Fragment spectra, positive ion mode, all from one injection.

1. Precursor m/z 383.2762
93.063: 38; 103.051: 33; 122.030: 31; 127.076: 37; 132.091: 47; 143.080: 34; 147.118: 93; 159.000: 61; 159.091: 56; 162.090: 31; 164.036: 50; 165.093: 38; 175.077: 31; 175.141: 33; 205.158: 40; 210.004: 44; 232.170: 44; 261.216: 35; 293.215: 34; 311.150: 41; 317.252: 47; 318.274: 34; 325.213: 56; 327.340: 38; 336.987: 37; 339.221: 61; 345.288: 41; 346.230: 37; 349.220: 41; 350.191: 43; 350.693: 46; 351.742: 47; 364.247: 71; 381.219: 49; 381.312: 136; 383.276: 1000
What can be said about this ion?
Ion formula probably C22H39O5+. This scan alone may not settle the call. It comes off at 6.3 min.

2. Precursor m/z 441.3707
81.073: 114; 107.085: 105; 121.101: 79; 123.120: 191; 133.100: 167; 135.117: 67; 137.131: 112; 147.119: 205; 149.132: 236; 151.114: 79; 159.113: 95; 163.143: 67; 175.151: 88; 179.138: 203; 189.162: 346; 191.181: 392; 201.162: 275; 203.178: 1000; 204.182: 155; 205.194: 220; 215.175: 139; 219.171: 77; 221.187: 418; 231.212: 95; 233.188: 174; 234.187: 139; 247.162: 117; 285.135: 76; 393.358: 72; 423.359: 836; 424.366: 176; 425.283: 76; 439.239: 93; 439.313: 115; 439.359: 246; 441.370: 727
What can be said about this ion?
The ion is C30H49O2+. This scan alone may not settle the call. It comes off at 6.3 min.

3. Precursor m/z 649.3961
120.079: 42; 141.018: 86 "C6H5O4+"; 161.136: 42; 163.147: 42 "C12H19+"; 177.162: 46 "C13H21+"; 189.164: 72 "C14H21+"; 336.121: 1000 "C17H20O7+•"; 337.124: 178; 397.313: 41; 409.350: 73; 437.340: 145 "C30H45O2+"; 455.349: 175 "C30H47O3+"; 457.360: 42
What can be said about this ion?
Ion formula probably C36H57O10+. This scan alone may not settle the call. It comes off at 6.1 min.

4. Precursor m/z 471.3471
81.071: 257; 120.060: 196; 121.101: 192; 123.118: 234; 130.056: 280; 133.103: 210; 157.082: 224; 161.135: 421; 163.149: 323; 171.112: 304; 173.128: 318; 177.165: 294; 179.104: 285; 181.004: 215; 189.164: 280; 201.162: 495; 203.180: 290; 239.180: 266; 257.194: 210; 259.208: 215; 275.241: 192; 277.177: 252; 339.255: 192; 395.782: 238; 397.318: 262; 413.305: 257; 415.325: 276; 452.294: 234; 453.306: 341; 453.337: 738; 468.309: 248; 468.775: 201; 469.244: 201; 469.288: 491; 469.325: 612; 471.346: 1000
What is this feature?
The ion is C30H47O4+. Some main peaks are unassigned, so the spectrum may be mixed. It comes off at 6.2 min.

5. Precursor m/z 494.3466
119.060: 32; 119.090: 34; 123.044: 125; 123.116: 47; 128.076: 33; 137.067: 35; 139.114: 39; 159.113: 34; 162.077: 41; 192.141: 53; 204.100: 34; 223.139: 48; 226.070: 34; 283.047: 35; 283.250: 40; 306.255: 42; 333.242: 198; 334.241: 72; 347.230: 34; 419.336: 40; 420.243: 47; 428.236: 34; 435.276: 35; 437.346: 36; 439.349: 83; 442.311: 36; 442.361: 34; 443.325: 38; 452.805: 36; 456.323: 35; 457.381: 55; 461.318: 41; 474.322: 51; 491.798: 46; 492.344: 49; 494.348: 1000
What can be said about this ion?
Ion formula probably C28H48NO6+. It comes off at 6.1 min.

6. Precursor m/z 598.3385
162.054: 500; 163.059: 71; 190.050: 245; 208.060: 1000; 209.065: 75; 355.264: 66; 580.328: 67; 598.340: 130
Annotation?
Tentative formulas, best first: C34H48NO8+ (82% of fragment height). It comes off at 6.0 min.

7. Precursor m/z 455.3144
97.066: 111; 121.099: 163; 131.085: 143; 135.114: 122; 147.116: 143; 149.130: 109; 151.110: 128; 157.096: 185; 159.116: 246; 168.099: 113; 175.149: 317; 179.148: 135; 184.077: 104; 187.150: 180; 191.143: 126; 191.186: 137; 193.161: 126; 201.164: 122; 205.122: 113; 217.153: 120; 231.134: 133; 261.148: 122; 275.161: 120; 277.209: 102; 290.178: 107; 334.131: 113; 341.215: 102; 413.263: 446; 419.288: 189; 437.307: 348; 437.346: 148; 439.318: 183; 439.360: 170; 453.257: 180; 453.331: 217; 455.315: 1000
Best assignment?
Ion formula probably C29H43O4+. It comes off at 6.3 min.

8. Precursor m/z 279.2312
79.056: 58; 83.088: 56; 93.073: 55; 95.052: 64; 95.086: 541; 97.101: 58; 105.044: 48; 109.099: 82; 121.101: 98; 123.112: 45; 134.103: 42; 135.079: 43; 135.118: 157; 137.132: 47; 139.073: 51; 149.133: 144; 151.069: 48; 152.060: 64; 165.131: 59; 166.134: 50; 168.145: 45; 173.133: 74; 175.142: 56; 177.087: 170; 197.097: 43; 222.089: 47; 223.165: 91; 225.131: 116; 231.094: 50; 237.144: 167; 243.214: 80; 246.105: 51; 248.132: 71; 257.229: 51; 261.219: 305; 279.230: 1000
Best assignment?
The ion is C18H31O2+. It comes off at 6.2 min.

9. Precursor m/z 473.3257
95.085: 163 "C7H11+"; 109.101: 201 "C8H13+"; 121.102: 289 "C9H13+"; 130.050: 175; 135.114: 122; 148.058: 83; 149.133: 218; 157.100: 88; 159.114: 179; 161.131: 83; 173.131: 204 "C13H17+"; 175.145: 87; 177.129: 118; 177.163: 955 "C13H21+"; 185.094: 86; 185.132: 104 "C14H17+"; 189.166: 130; 191.145: 114; 215.145: 99; 219.140: 184; 229.121: 118 "C15H17O2+"; 231.138: 122 "C15H19O2+"; 233.152: 92 "C15H21O2+"; 265.140: 108; 279.156: 127; 329.284: 112 "C23H37O+"; 409.304: 236; 410.315: 92; 427.317: 132; 437.304: 140 "C29H41O3+ (loss of 2 H2O)"; 453.337: 165; 455.316: 1000 "C29H43O4+ (loss of H2O)"; 456.320: 381; 471.309: 150; 471.345: 165; 473.325: 667 "C29H45O5+ (precursor)"
Annotation?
The ion is C29H45O5+. This scan alone may not settle the call. It comes off at 6.1 min.

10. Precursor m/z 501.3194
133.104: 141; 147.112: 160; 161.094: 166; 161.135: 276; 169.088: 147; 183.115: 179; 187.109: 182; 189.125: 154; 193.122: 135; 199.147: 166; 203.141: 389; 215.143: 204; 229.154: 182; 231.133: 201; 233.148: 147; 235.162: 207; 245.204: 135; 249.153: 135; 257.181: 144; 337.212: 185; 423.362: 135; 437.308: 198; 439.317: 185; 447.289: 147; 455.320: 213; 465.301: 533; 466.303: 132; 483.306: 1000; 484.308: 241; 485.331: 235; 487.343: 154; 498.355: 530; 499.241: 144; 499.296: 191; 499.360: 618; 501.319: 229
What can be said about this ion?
The ion is C30H45O6+. This scan alone may not settle the call. Some main peaks are unassigned, so the spectrum may be mixed. It comes off at 6.3 min.

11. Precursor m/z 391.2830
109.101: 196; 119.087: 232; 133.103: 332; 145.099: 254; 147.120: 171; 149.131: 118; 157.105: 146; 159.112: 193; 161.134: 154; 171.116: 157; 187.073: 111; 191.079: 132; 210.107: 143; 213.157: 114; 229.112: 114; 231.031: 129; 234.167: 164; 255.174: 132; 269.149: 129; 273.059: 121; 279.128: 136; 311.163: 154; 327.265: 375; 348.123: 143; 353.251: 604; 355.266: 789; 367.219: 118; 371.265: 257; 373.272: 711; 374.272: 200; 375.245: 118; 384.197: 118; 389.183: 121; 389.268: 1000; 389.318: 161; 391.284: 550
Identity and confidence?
The ion is C24H39O4+. Some main peaks are unassigned, so the spectrum may be mixed. It comes off at 6.0 min.

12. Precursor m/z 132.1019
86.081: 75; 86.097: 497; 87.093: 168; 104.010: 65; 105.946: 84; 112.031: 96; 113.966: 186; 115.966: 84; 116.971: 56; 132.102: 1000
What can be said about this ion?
Ion C6H14NO2+, likely [M+H]+ of C6H13NO2; structure open. It comes off at 6.1 min.

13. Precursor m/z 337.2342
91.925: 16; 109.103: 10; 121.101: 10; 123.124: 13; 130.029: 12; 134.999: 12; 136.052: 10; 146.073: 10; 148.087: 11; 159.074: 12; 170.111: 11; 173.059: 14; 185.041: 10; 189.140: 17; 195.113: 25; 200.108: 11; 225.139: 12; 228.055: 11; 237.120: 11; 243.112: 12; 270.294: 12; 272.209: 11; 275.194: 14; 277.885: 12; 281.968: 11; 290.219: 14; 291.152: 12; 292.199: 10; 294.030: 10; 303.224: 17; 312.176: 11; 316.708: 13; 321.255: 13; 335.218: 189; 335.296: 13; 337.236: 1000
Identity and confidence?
The ion is C18H34NaO4+. Another ion of the same compound would help confirm this. It comes off at 6.2 min.

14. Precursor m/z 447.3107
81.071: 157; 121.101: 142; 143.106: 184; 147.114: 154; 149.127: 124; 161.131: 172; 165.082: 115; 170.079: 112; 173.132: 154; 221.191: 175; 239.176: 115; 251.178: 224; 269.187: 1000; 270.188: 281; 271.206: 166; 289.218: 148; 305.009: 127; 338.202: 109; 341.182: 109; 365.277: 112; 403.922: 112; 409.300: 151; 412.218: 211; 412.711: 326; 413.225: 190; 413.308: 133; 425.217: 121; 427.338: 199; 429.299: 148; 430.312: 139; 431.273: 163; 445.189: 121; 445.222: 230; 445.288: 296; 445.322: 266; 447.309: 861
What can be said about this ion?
Ion formula probably C27H43O5+. Some main peaks are unassigned, so the spectrum may be mixed. It comes off at 6.0 min.

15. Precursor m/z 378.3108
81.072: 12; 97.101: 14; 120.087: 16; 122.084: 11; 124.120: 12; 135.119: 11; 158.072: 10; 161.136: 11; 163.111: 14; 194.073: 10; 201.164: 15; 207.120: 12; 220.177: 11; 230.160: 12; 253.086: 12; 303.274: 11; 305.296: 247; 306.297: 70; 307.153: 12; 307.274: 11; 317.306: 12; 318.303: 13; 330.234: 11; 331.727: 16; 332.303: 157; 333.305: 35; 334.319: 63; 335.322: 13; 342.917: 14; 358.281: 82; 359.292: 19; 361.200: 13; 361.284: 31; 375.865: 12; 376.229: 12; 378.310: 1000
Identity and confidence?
The ion is C22H40N3O2+. This scan alone may not settle the call. It comes off at 6.2 min.

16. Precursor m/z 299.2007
91.054: 17 "C7H7+"; 95.085: 18 "C7H11+"; 113.094: 19; 119.084: 20; 121.103: 28; 129.091: 19 "C7H13O2+"; 131.071: 19; 143.085: 17 "C11H11+"; 145.102: 192 "C11H13+"; 155.082: 18; 155.098: 18; 156.068: 24; 157.101: 31 "C12H13+"; 161.009: 19; 173.061: 23; 179.101: 18; 183.093: 18; 183.118: 18; 193.123: 19 "C12H17O2+"; 197.132: 36 "C15H17+"; 219.137: 34 "C14H19O2+ (loss of C6H8)"; 223.147: 17 "C17H19+ (loss of C3H8O2)"; 240.234: 19; 241.202: 20; 243.139: 20 "C16H19O2+ (loss of C4H8)"; 245.154: 18 "C16H21O2+ (loss of C4H6)"; 247.164: 18; 253.193: 26; 255.145: 18; 258.152: 21; 258.248: 19; 271.166: 19; 275.150: 19; 284.172: 35; 297.187: 27; 299.200: 1000 "C20H27O2+ (precursor)"
What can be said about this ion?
Ion formula probably C20H27O2+. It comes off at 6.0 min.

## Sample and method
Organism or sample type: Mus musculus
MS platform: maXis
Antibiotics: none
Material: feces
Extract: ethanol-water (9:1)
Strain: C57Bl/6
Time: 6 months
Method: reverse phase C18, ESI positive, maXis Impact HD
Genotype: wild type
Treatment: normal chow diet
Study: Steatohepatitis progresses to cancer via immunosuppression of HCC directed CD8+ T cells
